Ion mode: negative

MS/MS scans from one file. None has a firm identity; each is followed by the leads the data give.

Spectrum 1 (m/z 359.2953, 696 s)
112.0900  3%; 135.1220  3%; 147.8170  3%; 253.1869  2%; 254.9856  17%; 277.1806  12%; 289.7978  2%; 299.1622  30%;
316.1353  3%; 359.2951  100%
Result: Ion formula probably C24H39O2-.

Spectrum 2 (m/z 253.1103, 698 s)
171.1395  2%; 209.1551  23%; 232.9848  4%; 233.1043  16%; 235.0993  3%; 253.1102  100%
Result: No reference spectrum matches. Formula: undetermined. Precursor loses H2O to 235.0993, HF to 233.1043.

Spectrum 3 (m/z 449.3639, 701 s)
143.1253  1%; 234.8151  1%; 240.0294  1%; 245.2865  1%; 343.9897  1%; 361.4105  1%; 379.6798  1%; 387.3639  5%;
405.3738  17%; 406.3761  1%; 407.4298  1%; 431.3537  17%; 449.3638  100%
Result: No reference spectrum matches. Tentative formulas, best first: C28H49O4- 0.94. The first would be C28H50O4 as [M-H]-. Under C28H49O4-: peaks explained: 431.3537 C28H47O3-, 405.3738 C27H49O2-, 387.3639 C27H47O-. Precursor loses H2O to 431.3537, CO2 to 405.3738.

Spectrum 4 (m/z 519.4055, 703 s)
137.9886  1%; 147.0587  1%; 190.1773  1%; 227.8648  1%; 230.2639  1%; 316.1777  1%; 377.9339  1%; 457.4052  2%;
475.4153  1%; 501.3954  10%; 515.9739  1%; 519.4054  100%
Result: Likely formula C32H56O5 ([M-H]-, ion C32H55O5-). Estimated probability 0.86.
Peak assignments: 457.4052 = C31H53O2- (loss of CH2O3); 475.4153 = C31H55O3- (loss of CO2); 501.3954 = C32H53O4- (loss of H2O); 519.4054 = C32H55O5- (precursor)

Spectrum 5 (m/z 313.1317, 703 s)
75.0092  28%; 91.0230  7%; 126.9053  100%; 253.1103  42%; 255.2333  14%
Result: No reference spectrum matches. Formula: undetermined. Precursor loses C2H4O2 to 253.1103.

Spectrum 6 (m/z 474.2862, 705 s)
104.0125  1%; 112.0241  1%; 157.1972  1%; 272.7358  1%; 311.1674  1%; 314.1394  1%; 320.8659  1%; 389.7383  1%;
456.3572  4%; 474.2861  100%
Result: Ion formula C28H42O4P-; adduct and structure open. What was isolated is the M+1 isotope of that ion.

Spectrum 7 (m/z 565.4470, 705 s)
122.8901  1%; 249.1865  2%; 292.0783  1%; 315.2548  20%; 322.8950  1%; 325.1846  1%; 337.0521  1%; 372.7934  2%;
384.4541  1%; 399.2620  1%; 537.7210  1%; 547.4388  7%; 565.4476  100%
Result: Ion formula probably C34H61O6-. Estimated probability 0.65.
Peak assignments: 249.1865 = C16H25O2-; 315.2548 = C18H35O4-; 547.4388 = C34H59O5- (loss of H2O); 565.4476 = C34H61O6- (precursor)

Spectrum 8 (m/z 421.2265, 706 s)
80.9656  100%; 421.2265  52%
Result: [M-H]- of C20H38O7S; best candidate, uncertain: Docusate, CCCCC(CC)COC(=O)CC(C(=O)OCC(CC)CCCC)S(=O)(=O)O. Class: Fatty Acyls. Estimated probability 0.52.
Peak assignments: 80.9656 = HO3S-; 421.2265 = C20H37O7S- (precursor)
Chance of each structure for C20H38O7S [M-H]-: 52% Docusate, CCCCC(CC)COC(=O)CC(C(=O)OCC(CC)CCCC)S(=O)(=O)O; 9% CC(COC(=O)CC(C(=O)OCC(C)CC(C)(C)C)S(=O)(=O)O)CC(C)(C)C; 8% 1,4-dioctoxy-1,4-dioxobutane-2-sulfonic acid, CCCCCCCCOC(=O)CC(C(=O)OCCCCCCCC)S(=O)(=O)O; 5% 1,4-di(octan-4-yloxy)-1,4-dioxobutane-2-sulfonic acid, CCCCC(CCC)OC(=O)CC(C(=O)OC(CCC)CCCC)S(=O)(=O)O; 4% 1,4-di(octan-2-yloxy)-1,4-dioxobutane-2-sulfonic acid, CCCCCCC(C)OC(=O)CC(C(=O)OC(C)CCCCCC)S(=O)(=O)O; 22% something else

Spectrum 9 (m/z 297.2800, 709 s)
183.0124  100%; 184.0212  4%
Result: Ion formula C19H37O2-; adduct and structure open. Much of the strong signal is not assigned to this ion.

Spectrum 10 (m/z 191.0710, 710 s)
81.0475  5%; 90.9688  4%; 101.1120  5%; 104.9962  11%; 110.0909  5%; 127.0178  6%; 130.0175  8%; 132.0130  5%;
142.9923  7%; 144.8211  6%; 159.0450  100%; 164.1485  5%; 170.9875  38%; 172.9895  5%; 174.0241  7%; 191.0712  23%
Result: Likely formula C11H12O3 ([M-H]-, ion C11H11O3-). Estimated probability 0.75.
Peak assignments: 159.0450 = C10H7O2- (loss of CH4O); 191.0712 = C11H11O3- (precursor)
Chance of each structure for C11H12O3 [M-H]-: 12% 8-hydroxy-4-methoxy-3,4-dihydro-2H-naphthalen-1-one, COC1CCC(=O)c2c(O)cccc21; 5% methyl 3-(4-methylphenyl)-3-oxopropanoate, COC(=O)CC(=O)c1ccc(C)cc1; 3% 5-hydroxy-4-methoxy-3,4-dihydro-2H-naphthalen-1-one, COC1CCC(=O)c2cccc(O)c21; 80% something else

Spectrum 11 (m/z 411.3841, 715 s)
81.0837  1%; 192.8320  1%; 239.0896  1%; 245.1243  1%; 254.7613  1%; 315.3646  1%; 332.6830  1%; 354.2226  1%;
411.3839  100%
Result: Ion formula probably C26H51O3-.

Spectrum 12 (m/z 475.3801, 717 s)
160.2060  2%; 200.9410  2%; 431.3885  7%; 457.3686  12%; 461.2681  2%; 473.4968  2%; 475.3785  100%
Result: Likely formula C30H52O4 ([M-H]-, ion C30H51O4-). Estimated probability 0.71.
Peak assignments: 431.3885 = C29H51O2- (loss of CO2); 457.3686 = C30H49O3- (loss of H2O); 475.3785 = C30H51O4- (precursor)

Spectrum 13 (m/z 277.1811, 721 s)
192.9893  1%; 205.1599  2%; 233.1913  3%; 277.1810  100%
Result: Likely formula C17H26O3 ([M-H]-, ion C17H25O3-). Estimated probability 0.90.
Peak assignments: 205.1599 = C14H21O- (loss of C3H4O2); 233.1913 = C16H25O- (loss of CO2); 277.1810 = C17H25O3- (precursor)

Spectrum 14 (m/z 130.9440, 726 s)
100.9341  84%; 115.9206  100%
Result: Reads as inorganic or metal-containing ion. Estimated probability 0.80.

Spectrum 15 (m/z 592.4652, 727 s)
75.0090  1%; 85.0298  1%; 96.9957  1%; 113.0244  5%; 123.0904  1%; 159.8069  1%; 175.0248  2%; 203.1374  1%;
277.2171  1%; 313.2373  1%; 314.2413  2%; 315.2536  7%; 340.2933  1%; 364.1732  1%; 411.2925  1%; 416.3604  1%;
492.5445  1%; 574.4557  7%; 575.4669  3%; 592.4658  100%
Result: Likely formula C36H64O6 ([M-H]-, ion C36H63O6-). What was isolated is the M+1 isotope of that ion. Estimated probability 0.87.
